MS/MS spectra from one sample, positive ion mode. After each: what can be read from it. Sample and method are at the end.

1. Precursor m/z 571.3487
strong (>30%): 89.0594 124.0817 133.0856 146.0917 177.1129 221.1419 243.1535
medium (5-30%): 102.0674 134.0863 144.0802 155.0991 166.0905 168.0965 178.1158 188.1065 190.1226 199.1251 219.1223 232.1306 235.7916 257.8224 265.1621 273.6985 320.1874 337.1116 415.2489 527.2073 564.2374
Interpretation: Tentative composition C30H51O10+. A better scan would help confirm this. Some main peaks are unassigned, so the spectrum may be mixed. Elutes at 4.0 min.

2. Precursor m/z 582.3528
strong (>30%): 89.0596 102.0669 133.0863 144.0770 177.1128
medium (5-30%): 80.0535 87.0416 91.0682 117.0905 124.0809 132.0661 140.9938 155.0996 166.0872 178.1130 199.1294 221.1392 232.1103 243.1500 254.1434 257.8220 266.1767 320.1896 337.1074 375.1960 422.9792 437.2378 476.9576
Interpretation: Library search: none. Candidate ion formulas, none certain: C31H53NO7P+ 0.11. Small ions: 132.0661 C5H10NO3+, 89.0596 C4H9O2+. Elutes at 4.0 min.

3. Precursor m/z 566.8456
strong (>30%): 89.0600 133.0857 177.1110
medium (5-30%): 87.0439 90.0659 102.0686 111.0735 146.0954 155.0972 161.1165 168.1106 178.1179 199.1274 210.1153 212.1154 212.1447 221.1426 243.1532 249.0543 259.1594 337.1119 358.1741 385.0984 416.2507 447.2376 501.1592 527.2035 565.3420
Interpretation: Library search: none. Formula: undetermined. Small ions: 89.0600 C4H9O2+, 87.0439 C4H7O2+. Elutes at 4.0 min.

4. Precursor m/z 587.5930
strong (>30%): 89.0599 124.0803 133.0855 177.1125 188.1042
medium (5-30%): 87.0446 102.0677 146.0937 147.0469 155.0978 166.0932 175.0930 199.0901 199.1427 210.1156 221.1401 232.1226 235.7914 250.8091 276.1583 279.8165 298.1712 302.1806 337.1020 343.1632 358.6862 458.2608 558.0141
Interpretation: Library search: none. Formula: undetermined. Small ions: 89.0599 C4H9O2+, 87.0446 C4H7O2+. Elutes at 4.0 min.

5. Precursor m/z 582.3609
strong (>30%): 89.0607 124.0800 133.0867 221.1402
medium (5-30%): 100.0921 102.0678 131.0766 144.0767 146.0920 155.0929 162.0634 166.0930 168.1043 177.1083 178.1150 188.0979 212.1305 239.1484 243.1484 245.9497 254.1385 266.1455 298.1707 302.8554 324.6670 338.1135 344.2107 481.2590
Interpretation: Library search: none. Formula: undetermined. Small ions: 89.0607 C4H9O2+. Elutes at 4.0 min.

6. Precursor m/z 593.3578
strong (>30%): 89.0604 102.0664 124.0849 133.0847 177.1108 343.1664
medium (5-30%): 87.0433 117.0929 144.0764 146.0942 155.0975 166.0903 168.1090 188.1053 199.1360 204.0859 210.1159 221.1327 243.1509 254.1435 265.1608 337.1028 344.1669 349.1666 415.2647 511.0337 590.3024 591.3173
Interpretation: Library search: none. Formula: undetermined. Small ions: 89.0604 C4H9O2+, 87.0433 C4H7O2+. Elutes at 4.0 min.

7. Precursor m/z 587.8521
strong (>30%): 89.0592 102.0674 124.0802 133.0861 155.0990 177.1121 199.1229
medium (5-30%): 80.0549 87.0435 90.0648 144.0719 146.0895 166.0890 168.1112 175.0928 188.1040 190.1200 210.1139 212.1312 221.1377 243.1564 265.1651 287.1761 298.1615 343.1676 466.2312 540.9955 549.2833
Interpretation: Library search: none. Formula: undetermined. Small ions: 89.0592 C4H9O2+, 87.0435 C4H7O2+. Elutes at 4.0 min.

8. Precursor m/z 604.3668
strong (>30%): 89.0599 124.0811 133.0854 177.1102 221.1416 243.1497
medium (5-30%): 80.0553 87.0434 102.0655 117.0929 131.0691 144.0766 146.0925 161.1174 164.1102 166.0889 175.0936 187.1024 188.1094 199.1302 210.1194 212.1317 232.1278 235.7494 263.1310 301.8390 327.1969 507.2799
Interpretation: Tentative composition C30H54NO11+. A better scan would help confirm this. Some main peaks are unassigned, so the spectrum may be mixed. Elutes at 4.0 min.

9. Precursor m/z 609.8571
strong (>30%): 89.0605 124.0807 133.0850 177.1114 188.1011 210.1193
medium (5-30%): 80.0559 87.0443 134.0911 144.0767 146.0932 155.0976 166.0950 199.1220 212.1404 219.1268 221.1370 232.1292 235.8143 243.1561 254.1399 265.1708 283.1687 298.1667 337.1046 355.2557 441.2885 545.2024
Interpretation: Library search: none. Formula: undetermined. Small ions: 89.0605 C4H9O2+, 87.0443 C4H7O2+. Elutes at 4.0 min.

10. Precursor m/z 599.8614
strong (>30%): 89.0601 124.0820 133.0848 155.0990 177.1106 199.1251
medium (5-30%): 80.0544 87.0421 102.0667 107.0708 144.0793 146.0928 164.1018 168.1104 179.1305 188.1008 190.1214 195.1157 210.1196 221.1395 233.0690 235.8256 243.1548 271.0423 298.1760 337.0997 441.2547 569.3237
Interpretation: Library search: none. Formula: undetermined. Small ions: 107.0708 C4H11O3+, 89.0601 C4H9O2+. Elutes at 4.0 min.

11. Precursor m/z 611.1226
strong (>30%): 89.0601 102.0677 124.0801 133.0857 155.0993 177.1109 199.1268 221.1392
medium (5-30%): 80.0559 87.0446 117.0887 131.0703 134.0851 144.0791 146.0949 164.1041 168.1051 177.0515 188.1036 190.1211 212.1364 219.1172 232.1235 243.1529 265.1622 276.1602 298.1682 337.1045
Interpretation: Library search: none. Formula: undetermined. Small ions: 89.0601 C4H9O2+, 87.0446 C4H7O2+. Elutes at 4.0 min.

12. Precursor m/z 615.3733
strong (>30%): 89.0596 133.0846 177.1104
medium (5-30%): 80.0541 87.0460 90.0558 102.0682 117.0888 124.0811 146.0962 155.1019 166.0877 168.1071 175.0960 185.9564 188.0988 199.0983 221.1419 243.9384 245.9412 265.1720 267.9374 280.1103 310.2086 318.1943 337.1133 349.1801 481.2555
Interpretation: Composition C32H55O11+; not identified further. A better scan would help confirm this. Elutes at 4.0 min.

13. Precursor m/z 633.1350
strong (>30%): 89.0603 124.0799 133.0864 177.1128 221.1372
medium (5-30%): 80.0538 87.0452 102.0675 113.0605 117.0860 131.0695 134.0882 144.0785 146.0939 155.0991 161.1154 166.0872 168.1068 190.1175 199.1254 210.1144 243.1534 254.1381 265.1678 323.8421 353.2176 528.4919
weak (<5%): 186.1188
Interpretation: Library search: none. Formula: undetermined. Small ions: 113.0605 C6H9O2+, 89.0603 C4H9O2+, 87.0452 C4H7O2+. Elutes at 4.1 min.

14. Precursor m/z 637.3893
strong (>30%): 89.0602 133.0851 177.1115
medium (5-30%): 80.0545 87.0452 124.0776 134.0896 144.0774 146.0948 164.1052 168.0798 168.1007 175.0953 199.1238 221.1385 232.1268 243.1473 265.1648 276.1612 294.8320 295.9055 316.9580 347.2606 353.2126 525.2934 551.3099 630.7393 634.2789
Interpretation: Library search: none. Formula: undetermined. Small ions: 89.0602 C4H9O2+, 87.0452 C4H7O2+. Elutes at 4.1 min.

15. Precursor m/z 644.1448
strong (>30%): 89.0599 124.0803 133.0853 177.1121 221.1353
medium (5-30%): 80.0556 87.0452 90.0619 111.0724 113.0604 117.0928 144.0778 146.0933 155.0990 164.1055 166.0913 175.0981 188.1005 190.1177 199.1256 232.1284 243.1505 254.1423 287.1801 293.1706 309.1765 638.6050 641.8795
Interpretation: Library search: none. Formula: undetermined. Small ions: 89.0599 C4H9O2+, 87.0452 C4H7O2+. Elutes at 4.1 min.

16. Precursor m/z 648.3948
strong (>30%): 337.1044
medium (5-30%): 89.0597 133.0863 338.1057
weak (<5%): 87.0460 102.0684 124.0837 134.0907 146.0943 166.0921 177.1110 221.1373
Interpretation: Tentative composition C32H58NO12+. Another ion of the same compound would help confirm this. Elutes at 4.1 min.

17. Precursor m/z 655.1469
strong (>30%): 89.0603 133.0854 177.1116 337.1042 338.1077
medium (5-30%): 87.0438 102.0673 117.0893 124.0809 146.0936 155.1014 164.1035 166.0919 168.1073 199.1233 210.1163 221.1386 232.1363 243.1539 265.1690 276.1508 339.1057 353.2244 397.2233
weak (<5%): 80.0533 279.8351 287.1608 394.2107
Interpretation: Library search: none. Formula: undetermined. Small ions: 89.0603 C4H9O2+, 87.0438 C4H7O2+. Elutes at 4.1 min.

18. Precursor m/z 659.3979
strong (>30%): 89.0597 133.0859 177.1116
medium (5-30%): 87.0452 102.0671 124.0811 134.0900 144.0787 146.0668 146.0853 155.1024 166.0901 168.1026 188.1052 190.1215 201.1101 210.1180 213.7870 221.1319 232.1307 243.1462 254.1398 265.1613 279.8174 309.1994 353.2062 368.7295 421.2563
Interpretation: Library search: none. Formula: undetermined. Small ions: 89.0597 C4H9O2+, 87.0452 C4H7O2+. Elutes at 4.1 min.

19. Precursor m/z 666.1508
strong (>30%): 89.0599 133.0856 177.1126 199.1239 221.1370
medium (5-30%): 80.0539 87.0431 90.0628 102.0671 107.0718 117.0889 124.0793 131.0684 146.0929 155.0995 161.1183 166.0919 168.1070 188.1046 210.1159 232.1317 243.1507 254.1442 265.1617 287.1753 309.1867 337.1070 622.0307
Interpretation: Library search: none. Formula: undetermined. Small ions: 89.0599 C4H9O2+, 87.0431 C4H7O2+. Elutes at 4.1 min.

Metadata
Organism: Homo sapiens
Mass spectrometer: impact
Study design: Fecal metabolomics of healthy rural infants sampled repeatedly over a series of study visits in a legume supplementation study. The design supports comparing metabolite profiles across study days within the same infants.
Extract: ethanol-water (9:1)
Method: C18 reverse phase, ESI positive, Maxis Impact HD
Time: day 6
Clinical group: healthy
Material: feces
Dataset: Malawi Legume Study
Accession: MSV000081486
